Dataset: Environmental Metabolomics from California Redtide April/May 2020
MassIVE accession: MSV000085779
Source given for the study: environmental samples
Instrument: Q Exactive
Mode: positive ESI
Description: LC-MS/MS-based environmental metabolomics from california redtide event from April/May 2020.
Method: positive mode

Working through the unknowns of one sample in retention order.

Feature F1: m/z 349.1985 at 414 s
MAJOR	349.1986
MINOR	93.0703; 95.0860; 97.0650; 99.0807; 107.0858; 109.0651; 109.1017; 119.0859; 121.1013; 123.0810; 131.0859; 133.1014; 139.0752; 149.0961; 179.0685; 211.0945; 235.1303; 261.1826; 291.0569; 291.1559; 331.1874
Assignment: Tentative composition C18H30NaO5+. Estimated probability 0.63.
Annotated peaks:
  93.0703: C7H9+
  95.0860: C7H11+
  97.0650: C6H9O+
  99.0807: C6H11O+
  107.0858: C8H11+
  109.0651: C7H9O+
  109.1017: C8H13+
  119.0859: C9H11+
  131.0859: C10H11+
  133.1014: C10H13+
  139.0752: C8H11O2+
  149.0961: C10H13O+
  179.0685: C8H12NaO3+
  211.0945: C9H16NaO4+
  235.1303: C12H20NaO3+
  261.1826: C15H26NaO2+ loss of C3H4O3
  349.1986: C18H30NaO5+ precursor

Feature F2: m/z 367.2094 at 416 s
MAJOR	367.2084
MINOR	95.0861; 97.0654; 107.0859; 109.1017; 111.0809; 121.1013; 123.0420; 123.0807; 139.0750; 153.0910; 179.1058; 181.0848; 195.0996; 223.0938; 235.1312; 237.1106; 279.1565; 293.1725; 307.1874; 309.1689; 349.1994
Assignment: Tentative composition C18H32NaO6+. Estimated probability 0.65.
Annotated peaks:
  95.0861: C7H11+
  97.0654: C6H9O+
  107.0859: C8H11+
  109.1017: C8H13+
  111.0809: C7H11O+
  123.0420: C5H8NaO2+
  139.0750: C8H11O2+
  153.0910: C9H13O2+
  179.1058: C9H16NaO2+
  181.0848: C8H14NaO3+
  195.0996: C9H16NaO3+
  223.0938: C10H16NaO4+
  235.1312: C12H20NaO3+
  237.1106: C11H18NaO4+
  293.1725: C15H26NaO4+ loss of C3H6O2
  309.1689: C15H26NaO5+ loss of C3H6O
  349.1994: C18H30NaO5+ loss of H2O
  367.2084: C18H32NaO6+ precursor

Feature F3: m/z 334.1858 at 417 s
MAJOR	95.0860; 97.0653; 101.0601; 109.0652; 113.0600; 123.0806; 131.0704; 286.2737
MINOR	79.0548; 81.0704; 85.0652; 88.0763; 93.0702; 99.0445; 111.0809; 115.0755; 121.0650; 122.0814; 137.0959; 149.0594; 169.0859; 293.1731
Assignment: Composition C15H28NO7+; not identified further. Estimated probability 0.98.
Annotated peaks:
  79.0548: C6H7+
  81.0704: C6H9+
  85.0652: C5H9O+
  93.0702: C7H9+
  95.0860: C7H11+
  97.0653: C6H9O+
  99.0445: C5H7O2+
  101.0601: C5H9O2+
  109.0652: C7H9O+
  111.0809: C7H11O+
  113.0600: C6H9O2+
  115.0755: C6H11O2+
  121.0650: C8H9O+
  131.0704: C6H11O3+
  149.0594: C9H9O2+
  169.0859: C9H13O3+

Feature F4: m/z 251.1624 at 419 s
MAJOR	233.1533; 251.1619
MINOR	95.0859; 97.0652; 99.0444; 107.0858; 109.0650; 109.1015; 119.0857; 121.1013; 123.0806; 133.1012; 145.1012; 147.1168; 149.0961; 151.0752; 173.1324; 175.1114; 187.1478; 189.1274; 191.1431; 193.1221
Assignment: Losses from the precursor: H2O to 233.1533, C2H4O2 to 191.1431, CH2O2 + H2O to 187.1478. Fragments with one fitting formula: 173.1324 C13H17+, 149.0961 C10H13O+, 147.1168 C11H15+, 145.1012 C11H13+, 133.1012 C10H13+, 119.0857 C9H11+, 109.1015 C8H13+, 109.0650 C7H9O+, 107.0858 C8H11+, 99.0444 C5H7O2+, 97.0652 C6H9O+, 95.0859 C7H11+.

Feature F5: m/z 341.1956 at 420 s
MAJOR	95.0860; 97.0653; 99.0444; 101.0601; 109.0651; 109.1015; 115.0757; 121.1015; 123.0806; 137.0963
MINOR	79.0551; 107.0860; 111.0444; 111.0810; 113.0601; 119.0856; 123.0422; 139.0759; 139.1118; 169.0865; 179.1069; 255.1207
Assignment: Tentative composition C18H29O6+. Estimated probability 0.80.
Annotated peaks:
  79.0551: C6H7+
  95.0860: C7H11+
  97.0653: C6H9O+
  99.0444: C5H7O2+
  101.0601: C5H9O2+
  107.0860: C8H11+
  109.0651: C7H9O+
  109.1015: C8H13+
  111.0444: C6H7O2+
  111.0810: C7H11O+
  113.0601: C6H9O2+
  115.0757: C6H11O2+
  119.0856: C9H11+
  139.0759: C8H11O2+
  139.1118: C9H15O+
  169.0865: C9H13O3+
  179.1069: C11H15O2+

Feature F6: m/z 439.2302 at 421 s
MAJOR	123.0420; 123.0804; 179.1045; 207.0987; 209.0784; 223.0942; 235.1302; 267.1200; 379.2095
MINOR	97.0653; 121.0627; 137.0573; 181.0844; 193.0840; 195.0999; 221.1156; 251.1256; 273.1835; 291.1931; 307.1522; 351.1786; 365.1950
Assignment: Ion C21H36NaO8+, likely [M+Na]+ of C21H36O8; structure open. Estimated probability 0.90.
Annotated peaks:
  97.0653: C6H9O+
  121.0627: C6H10NaO+
  123.0420: C5H8NaO2+
  137.0573: C6H10NaO2+
  179.1045: C9H16NaO2+
  181.0844: C8H14NaO3+
  193.0840: C9H14NaO3+
  195.0999: C9H16NaO3+
  209.0784: C9H14NaO4+
  221.1156: C11H18NaO3+
  223.0942: C10H16NaO4+
  235.1302: C12H20NaO3+
  251.1256: C12H20NaO4+
  273.1835: C16H26NaO2+
  291.1931: C16H28NaO3+
  307.1522: C15H24NaO5+
  351.1786: C17H28NaO6+ loss of C4H8O2
  365.1950: C18H30NaO6+ loss of C3H6O2
  379.2095: C19H32NaO6+ loss of C2H4O2

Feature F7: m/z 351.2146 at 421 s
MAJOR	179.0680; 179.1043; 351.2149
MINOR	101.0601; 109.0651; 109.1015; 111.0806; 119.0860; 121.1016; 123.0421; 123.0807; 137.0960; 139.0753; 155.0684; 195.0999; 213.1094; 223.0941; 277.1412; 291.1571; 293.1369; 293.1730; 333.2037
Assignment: Tentative composition C18H32NaO5+. May be an in-source fragment. Estimated probability 0.72.
Annotated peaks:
  101.0601: C5H9O2+
  109.0651: C7H9O+
  109.1015: C8H13+
  111.0806: C7H11O+
  119.0860: C9H11+
  123.0421: C5H8NaO2+
  139.0753: C8H11O2+
  155.0684: C6H12NaO3+
  179.0680: C8H12NaO3+
  179.1043: C9H16NaO2+
  195.0999: C9H16NaO3+
  213.1094: C9H18NaO4+
  223.0941: C10H16NaO4+
  277.1412: C14H22NaO4+ loss of C4H10O
  291.1571: C15H24NaO4+ loss of C3H8O
  293.1369: C14H22NaO5+ loss of C4H10
  293.1730: C15H26NaO4+ loss of C3H6O
  333.2037: C18H30NaO4+ loss of H2O
  351.2149: C18H32NaO5+ precursor

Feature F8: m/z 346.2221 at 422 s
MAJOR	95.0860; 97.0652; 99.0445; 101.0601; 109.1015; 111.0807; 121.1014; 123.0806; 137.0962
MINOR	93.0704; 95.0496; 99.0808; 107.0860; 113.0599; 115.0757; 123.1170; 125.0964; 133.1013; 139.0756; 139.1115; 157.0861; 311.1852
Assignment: Ion C17H32NO6+, likely [M+NH4]+ of C17H28O6; structure open. Estimated probability 0.85.
Annotated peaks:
  93.0704: C7H9+
  95.0496: C6H7O+
  95.0860: C7H11+
  97.0652: C6H9O+
  99.0445: C5H7O2+
  99.0808: C6H11O+
  101.0601: C5H9O2+
  107.0860: C8H11+
  109.1015: C8H13+
  111.0807: C7H11O+
  113.0599: C6H9O2+
  115.0757: C6H11O2+
  123.1170: C9H15+
  125.0964: C8H13O+
  133.1013: C10H13+
  139.0756: C8H11O2+
  139.1115: C9H15O+
  157.0861: C8H13O3+
  311.1852: C17H27O5+ loss of H2O + NH3

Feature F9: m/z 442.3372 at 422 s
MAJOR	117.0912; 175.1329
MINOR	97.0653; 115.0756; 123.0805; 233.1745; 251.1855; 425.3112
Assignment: Likely PPG (7), CC(O)COC(C)COC(C)COC(C)COC(C)COC(C)COC(C)CO (C21H44O8, [M+NH4]+). Likely class: Organooxygen compounds. Estimated probability 0.74.
Candidates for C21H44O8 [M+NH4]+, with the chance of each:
  PPG (7), CC(O)COC(C)COC(C)COC(C)COC(C)COC(C)COC(C)CO: 74%
  CC(O)COCC(C)OCC(C)OCC(C)OCC(C)OCC(C)OCC(C)O: 4%
  none of these: 22%
Annotated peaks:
  97.0653: C6H9O+
  115.0756: C6H11O2+
  117.0912: C6H13O2+
  175.1329: C9H19O3+
  233.1745: C12H25O4+
  251.1855: C12H27O5+
  425.3112: C21H45O8+ loss of NH3

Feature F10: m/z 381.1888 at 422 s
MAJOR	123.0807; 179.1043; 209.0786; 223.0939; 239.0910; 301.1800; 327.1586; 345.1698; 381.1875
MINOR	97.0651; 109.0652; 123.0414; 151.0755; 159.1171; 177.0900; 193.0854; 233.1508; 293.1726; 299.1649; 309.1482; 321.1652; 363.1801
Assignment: Losses from the precursor: H2O to 363.1801, 2 H2O to 345.1698, 3 H2O to 327.1586. Fragments with one fitting formula: 159.1171 C12H15+, 109.0652 C7H9O+, 97.0651 C6H9O+.

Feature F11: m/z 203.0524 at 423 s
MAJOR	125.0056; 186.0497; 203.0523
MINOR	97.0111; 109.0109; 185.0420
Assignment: [M+H]+ of C12H10OS; best candidate, uncertain: Diphenylsulfoxide, [O-][S+](c1ccccc1)c1ccccc1. Likely class: Benzene and substituted derivatives. Estimated probability 0.66.
Candidates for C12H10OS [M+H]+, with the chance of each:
  Diphenylsulfoxide, [O-][S+](c1ccccc1)c1ccccc1: 66%
  none of these: 34%
Annotated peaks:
  97.0111: C5H5S+
  109.0109: C6H5S+ loss of C6H6O
  125.0056: C6H5OS+ loss of C6H6
  185.0420: C12H9S+ loss of H2O
  186.0497: C12H10S+•
  203.0523: C12H11OS+ precursor

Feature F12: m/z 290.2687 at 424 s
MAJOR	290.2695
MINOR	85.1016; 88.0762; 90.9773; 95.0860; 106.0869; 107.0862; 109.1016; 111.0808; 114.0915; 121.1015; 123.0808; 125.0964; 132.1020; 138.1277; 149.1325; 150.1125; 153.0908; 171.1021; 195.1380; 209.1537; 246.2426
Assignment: Ion C16H36NO3+, likely [M]+ of C16H36NO3; structure open. Estimated probability 0.86.
Candidates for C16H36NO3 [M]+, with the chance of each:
  decyl-tris(2-hydroxyethyl)azanium, CCCCCCCCCC[N+](CCO)(CCO)CCO: 50%
  none of these: 50%
Annotated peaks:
  85.1016: C6H13+
  88.0762: C4H10NO+
  95.0860: C7H11+
  106.0869: C4H12NO2+
  107.0862: C8H11+
  109.1016: C8H13+
  111.0808: C7H11O+
  114.0915: C6H12NO+
  125.0964: C8H13O+
  132.1020: C6H14NO2+
  138.1277: C9H16N+
  149.1325: C11H17+
  150.1125: C6H16NO3+
  246.2426: C14H32NO2+ loss of C2H4O
  290.2695: C16H36NO3+ precursor

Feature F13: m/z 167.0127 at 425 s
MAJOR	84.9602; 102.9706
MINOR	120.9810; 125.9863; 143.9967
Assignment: Reads as inorganic or metal-containing ion. Estimated probability 0.80.

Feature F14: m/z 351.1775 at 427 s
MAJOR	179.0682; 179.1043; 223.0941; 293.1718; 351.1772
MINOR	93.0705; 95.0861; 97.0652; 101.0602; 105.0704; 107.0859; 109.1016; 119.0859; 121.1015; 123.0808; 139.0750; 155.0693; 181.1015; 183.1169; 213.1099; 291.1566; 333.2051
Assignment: Ion C17H28NaO6+, likely [M+Na]+ of C17H28O6; structure open. Estimated probability 0.78.
Annotated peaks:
  93.0705: C7H9+
  95.0861: C7H11+
  97.0652: C6H9O+
  101.0602: C5H9O2+
  105.0704: C8H9+
  107.0859: C8H11+
  109.1016: C8H13+
  119.0859: C9H11+
  139.0750: C8H11O2+
  155.0693: C6H12NaO3+
  179.0682: C8H12NaO3+
  179.1043: C9H16NaO2+
  181.1015: C14H13+
  183.1169: C14H15+
  213.1099: C9H18NaO4+
  223.0941: C10H16NaO4+
  291.1566: C15H24NaO4+ loss of C2H4O2
  351.1772: C17H28NaO6+ precursor

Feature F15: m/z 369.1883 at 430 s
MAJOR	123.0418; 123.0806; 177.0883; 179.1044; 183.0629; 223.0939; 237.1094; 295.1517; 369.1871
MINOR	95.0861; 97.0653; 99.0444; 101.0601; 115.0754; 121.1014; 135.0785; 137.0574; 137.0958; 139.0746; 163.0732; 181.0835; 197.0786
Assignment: Fragments with one fitting formula: 115.0754 C6H11O2+, 101.0601 C5H9O2+, 99.0444 C5H7O2+, 97.0653 C6H9O+, 95.0861 C7H11+.

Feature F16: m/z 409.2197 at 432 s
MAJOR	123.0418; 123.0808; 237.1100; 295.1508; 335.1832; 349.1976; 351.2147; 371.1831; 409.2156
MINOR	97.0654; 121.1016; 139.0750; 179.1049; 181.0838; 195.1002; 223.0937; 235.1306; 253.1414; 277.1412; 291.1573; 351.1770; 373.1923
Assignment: Ion C20H34NaO7+, likely [M+Na]+ of C20H34O7; structure open. Estimated probability 0.84.
Annotated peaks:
  97.0654: C6H9O+
  123.0418: C5H8NaO2+
  139.0750: C8H11O2+
  179.1049: C9H16NaO2+
  181.0838: C8H14NaO3+
  195.1002: C9H16NaO3+
  235.1306: C12H20NaO3+
  237.1100: C11H18NaO4+
  253.1414: C12H22NaO4+
  277.1412: C14H22NaO4+
  291.1573: C15H24NaO4+
  335.1832: C17H28NaO5+ loss of C3H6O2
  351.2147: C18H32NaO5+ loss of C2H2O2

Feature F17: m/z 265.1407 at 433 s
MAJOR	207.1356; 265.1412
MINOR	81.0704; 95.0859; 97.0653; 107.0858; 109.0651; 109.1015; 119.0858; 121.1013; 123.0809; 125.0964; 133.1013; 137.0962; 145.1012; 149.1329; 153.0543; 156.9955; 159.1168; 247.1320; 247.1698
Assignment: Ion C13H22NaO4+, likely [M+Na]+ of C13H22O4; structure open. This ion alone may not settle the call. Estimated probability 0.80.
Annotated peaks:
  81.0704: C6H9+
  95.0859: C7H11+
  97.0653: C6H9O+
  107.0858: C8H11+
  109.0651: C7H9O+
  109.1015: C8H13+
  119.0858: C9H11+
  125.0964: C8H13O+
  133.1013: C10H13+
  145.1012: C11H13+
  149.1329: C11H17+
  153.0543: C8H9O3+
  159.1168: C12H15+
  207.1356: C11H20NaO2+ loss of C2H2O2
  247.1320: C13H20NaO3+ loss of H2O
  265.1412: C13H22NaO4+ precursor

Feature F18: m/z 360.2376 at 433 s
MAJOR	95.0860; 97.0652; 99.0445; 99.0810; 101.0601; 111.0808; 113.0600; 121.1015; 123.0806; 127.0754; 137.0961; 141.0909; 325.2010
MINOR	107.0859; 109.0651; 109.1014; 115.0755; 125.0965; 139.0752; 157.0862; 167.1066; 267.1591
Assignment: Ion C18H34NO6+, likely [M+NH4]+ of C18H30O6; structure open. Estimated probability 0.88.
Annotated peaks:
  95.0860: C7H11+
  97.0652: C6H9O+
  99.0445: C5H7O2+
  99.0810: C6H11O+
  101.0601: C5H9O2+
  107.0859: C8H11+
  109.0651: C7H9O+
  109.1014: C8H13+
  111.0808: C7H11O+
  113.0600: C6H9O2+
  115.0755: C6H11O2+
  125.0965: C8H13O+
  127.0754: C7H11O2+
  139.0752: C8H11O2+
  141.0909: C8H13O2+
  157.0862: C8H13O3+
  167.1066: C10H15O2+
  267.1591: C15H23O4+ loss of C3H11NO2
  325.2010: C18H29O5+ loss of H2O + NH3

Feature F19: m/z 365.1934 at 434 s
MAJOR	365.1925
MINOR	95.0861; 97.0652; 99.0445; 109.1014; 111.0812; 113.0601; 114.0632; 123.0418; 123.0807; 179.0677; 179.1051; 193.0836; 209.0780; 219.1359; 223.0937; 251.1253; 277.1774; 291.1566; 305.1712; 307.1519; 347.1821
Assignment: Tentative composition C18H30NaO6+. Estimated probability 0.64.
Annotated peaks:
  95.0861: C7H11+
  97.0652: C6H9O+
  99.0445: C5H7O2+
  109.1014: C8H13+
  111.0812: C7H11O+
  113.0601: C6H9O2+
  123.0418: C5H8NaO2+
  179.0677: C8H12NaO3+
  179.1051: C9H16NaO2+
  193.0836: C9H14NaO3+
  219.1359: C12H20NaO2+
  251.1253: C12H20NaO4+
  277.1774: C15H26NaO3+ loss of C3H4O3
  291.1566: C15H24NaO4+ loss of C3H6O2
  307.1519: C15H24NaO5+ loss of C3H6O
  365.1925: C18H30NaO6+ precursor

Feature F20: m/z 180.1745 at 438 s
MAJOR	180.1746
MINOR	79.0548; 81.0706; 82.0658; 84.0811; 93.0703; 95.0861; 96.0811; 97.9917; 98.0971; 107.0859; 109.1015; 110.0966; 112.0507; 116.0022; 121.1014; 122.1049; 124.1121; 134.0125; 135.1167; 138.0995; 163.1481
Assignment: Composition C12H22N+; not identified further. May be an in-source fragment. Estimated probability 0.99.
Annotated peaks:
  79.0548: C6H7+
  81.0706: C6H9+ loss of C6H13N
  82.0658: C5H8N+ loss of C7H14
  84.0811: C5H10N+ loss of C7H12
  93.0703: C7H9+ loss of C5H13N
  95.0861: C7H11+ loss of C5H11N
  96.0811: C6H10N+ loss of C6H12
  98.0971: C6H12N+ loss of C6H10
  107.0859: C8H11+ loss of C4H11N
  109.1015: C8H13+ loss of C4H9N
  110.0966: C7H12N+ loss of C5H10
  124.1121: C8H14N+ loss of C4H8
  135.1167: C10H15+ loss of C2H7N
  163.1481: C12H19+ loss of NH3
  180.1746: C12H22N+ precursor

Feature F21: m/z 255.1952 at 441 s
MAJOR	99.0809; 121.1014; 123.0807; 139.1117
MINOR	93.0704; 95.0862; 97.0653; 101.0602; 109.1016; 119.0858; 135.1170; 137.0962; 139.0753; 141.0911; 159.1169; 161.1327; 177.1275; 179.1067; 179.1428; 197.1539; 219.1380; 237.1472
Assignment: Ion C15H27O3+, likely [M+H]+ of C15H26O3; structure open. Estimated probability 0.78.
Annotated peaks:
  93.0704: C7H9+
  95.0862: C7H11+
  97.0653: C6H9O+
  99.0809: C6H11O+
  101.0602: C5H9O2+
  109.1016: C8H13+
  119.0858: C9H11+
  135.1170: C10H15+
  139.0753: C8H11O2+
  139.1117: C9H15O+
  141.0911: C8H13O2+
  159.1169: C12H15+ loss of C3H12O3
  161.1327: C12H17+ loss of C3H10O3
  177.1275: C12H17O+ loss of C3H10O2
  179.1428: C12H19O+ loss of C3H8O2
  197.1539: C12H21O2+ loss of C3H6O

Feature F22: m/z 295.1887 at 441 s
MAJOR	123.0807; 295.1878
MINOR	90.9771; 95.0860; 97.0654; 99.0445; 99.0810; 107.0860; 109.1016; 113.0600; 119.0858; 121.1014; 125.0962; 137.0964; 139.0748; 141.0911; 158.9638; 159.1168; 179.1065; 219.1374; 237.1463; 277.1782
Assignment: Losses from the precursor: H2O to 277.1782. Fragments with one fitting formula: 159.1168 C12H15+, 141.0911 C8H13O2+, 125.0962 C8H13O+, 113.0600 C6H9O2+, 109.1016 C8H13+, 99.0810 C6H11O+, 99.0445 C5H7O2+, 97.0654 C6H9O+, 95.0860 C7H11+.
